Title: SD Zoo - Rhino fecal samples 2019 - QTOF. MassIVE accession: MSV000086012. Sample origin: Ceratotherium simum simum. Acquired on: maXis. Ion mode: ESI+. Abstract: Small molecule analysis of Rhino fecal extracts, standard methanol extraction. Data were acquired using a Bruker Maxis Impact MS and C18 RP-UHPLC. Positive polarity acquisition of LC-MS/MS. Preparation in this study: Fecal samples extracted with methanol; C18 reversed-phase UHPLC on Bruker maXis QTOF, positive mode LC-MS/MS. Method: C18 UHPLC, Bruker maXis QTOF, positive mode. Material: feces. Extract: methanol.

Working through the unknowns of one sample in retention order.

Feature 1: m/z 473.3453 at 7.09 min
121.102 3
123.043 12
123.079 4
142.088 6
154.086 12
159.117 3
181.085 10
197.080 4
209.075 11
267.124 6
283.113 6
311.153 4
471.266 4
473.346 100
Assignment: Fragments with one fitting formula: 159.117 C12H15+, 121.102 C9H13+. Formula: undetermined. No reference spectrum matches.

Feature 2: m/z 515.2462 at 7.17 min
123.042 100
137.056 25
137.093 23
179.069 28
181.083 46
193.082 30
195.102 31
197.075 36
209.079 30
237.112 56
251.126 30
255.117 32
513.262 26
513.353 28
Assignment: Ion formula probably C23H40NaO11+. (p = 0.76).
Peaks: m/z 251.126 C12H20NaO4+; m/z 137.093 C7H14NaO+

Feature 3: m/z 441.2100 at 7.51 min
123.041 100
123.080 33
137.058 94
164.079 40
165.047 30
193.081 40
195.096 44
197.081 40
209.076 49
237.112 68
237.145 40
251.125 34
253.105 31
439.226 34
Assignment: C20H34NaO9+; most likely C20H34O9 as [M+Na]+. No structure assigned. A better scan would help confirm this. (p = 0.81).
Peaks: m/z 251.125 C12H20NaO4+; m/z 237.145 C12H22NaO3+; m/z 123.080 C8H11O+

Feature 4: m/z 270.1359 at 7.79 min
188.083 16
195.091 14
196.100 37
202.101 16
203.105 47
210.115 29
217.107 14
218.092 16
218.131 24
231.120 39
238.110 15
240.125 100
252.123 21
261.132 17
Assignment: Neutral losses: CH2O to 240.125, CH4O to 238.110, C2H4O2 to 210.115. Formula: undetermined. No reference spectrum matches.

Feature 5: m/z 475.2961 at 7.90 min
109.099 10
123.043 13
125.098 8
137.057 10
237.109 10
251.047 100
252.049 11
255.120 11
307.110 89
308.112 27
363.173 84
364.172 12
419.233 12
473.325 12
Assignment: C28H44O4P+; most likely C28H43O4P as [M+H]+. No structure assigned. A better scan would help confirm this. (p = 0.79).
Possible structures for C28H43O4P [M+H]+ (probability): bis(2,4-ditert-butylphenyl) hydrogen phosphate, CC(C)(C)c1ccc(OP(=O)(O)Oc2ccc(C(C)(C)C)cc2C(C)(C)C)c(C(C)(C)C)c1: 0.36; bis(2,6-ditert-butylphenyl) hydrogen phosphate, CC(C)(C)c1cccc(C(C)(C)C)c1OP(=O)(O)Oc1c(C(C)(C)C)cccc1C(C)(C)C: 0.05; bis(4-tert-butylphenyl) 2-ethylhexyl phosphate, CCCCC(CC)COP(=O)(Oc1ccc(C(C)(C)C)cc1)Oc1ccc(C(C)(C)C)cc1: 0.03; CC(C)(C)CC(C)(C)c1ccc(OP(=O)(O)Oc2ccc(C(C)(C)CC(C)(C)C)cc2)cc1: 0.03; other: 0.53
Peaks: m/z 419.233 C24H36O4P+ loss of C4H8; m/z 363.173 C20H28O4P+; m/z 307.110 C16H20O4P+; m/z 251.047 C12H12O4P+

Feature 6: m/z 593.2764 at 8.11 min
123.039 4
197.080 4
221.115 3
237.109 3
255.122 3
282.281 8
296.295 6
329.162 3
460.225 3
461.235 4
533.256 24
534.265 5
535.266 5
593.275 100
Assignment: Ion formula probably C32H42NaO9+. A better scan would help confirm this. (p = 0.69).
Peaks: m/z 593.275 precursor; m/z 533.256 C32H37O7+ loss of H5NaO2; m/z 461.235 C29H33O5+; m/z 329.162 C16H25O7+; m/z 221.115 C11H18NaO3+

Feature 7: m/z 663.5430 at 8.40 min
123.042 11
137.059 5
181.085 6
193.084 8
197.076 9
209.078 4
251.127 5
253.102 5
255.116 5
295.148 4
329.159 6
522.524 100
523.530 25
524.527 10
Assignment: Likely the lipid PE-Cer 34:0;O2 (C36H75N2O6P, [M+H]+). (p = 0.89).
Peaks: m/z 522.524 C34H68NO2+

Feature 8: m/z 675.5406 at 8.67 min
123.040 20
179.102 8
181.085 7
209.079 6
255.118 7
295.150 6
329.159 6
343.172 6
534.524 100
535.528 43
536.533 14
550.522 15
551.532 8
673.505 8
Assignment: Likely the lipid PE-Cer 35:1;O2 (C37H75N2O6P, [M+H]+). (p = 0.87).
Peaks: m/z 550.522 C35H68NO3+; m/z 534.524 C35H68NO2+

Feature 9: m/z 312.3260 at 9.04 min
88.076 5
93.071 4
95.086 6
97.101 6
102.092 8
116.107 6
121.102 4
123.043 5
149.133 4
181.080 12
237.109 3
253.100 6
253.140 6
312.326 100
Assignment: Ion formula probably C20H42NO+. A better scan would help confirm this.

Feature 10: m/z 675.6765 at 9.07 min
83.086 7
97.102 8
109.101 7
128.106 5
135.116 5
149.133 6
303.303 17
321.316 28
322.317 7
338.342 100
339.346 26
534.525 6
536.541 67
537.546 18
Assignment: Ion formula probably C44H87N2O2+. (p = 0.67).
Peaks: m/z 536.541 C35H70NO2+; m/z 534.525 C35H68NO2+; m/z 338.342 C22H44NO+; m/z 321.316 C22H41O+; m/z 303.303 C22H39+; m/z 149.133 C11H17+; m/z 135.116 C10H15+; m/z 128.106 C7H14NO+; m/z 109.101 C8H13+; m/z 97.102 C7H13+; m/z 83.086 C6H11+

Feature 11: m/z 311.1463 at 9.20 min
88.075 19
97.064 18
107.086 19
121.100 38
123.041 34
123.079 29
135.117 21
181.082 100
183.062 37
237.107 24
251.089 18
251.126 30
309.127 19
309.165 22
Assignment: Ion formula probably C14H24NaO6+. A better scan would help confirm this. (p = 0.80).
Peaks: m/z 251.126 C12H20NaO4+ loss of C2H4O2; m/z 251.089 C11H16NaO5+ loss of C3H8O; m/z 135.117 C10H15+; m/z 121.100 C9H13+; m/z 107.086 C8H11+; m/z 97.064 C6H9O+

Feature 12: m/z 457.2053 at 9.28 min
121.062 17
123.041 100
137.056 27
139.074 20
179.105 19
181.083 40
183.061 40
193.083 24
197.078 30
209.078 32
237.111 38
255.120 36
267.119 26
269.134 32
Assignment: Ion formula probably C20H34NaO10+. The call may need more than this one scan. (p = 0.60).
Peaks: m/z 269.134 C12H22NaO5+; m/z 267.119 C12H20NaO5+; m/z 179.105 C9H16NaO2+; m/z 139.074 C8H11O2+

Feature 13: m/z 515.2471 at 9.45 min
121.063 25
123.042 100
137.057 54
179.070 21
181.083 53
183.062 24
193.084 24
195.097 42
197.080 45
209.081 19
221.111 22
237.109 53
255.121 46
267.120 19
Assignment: Ion formula probably C23H40NaO11+. A better scan would help confirm this. (p = 0.74).
Peaks: m/z 267.120 C12H20NaO5+

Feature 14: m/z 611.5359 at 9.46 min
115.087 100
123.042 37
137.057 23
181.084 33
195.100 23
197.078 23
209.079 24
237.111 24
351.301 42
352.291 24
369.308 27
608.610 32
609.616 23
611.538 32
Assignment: [M+H]+ of C36H70N2O5; a weak lead is NAOrn 15:0/16:0, CCCCCCCCCCCCCCC(=O)OC(CCCCCCCC)CCCCCCC(=O)NC(CCCN)C(=O)O or something close to it. (p = 0.58).
Peaks: m/z 611.538 precursor; m/z 369.308 C21H41N2O3+; m/z 351.301 C21H39N2O2+; m/z 115.087 C5H11N2O+

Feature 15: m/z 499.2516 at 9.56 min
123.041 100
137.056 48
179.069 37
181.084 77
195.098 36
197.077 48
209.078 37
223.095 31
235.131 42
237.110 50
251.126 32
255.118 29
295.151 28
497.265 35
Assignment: Tentative formulas, best first: C23H40NaO10+ (score 0.10, explains 89%). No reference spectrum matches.
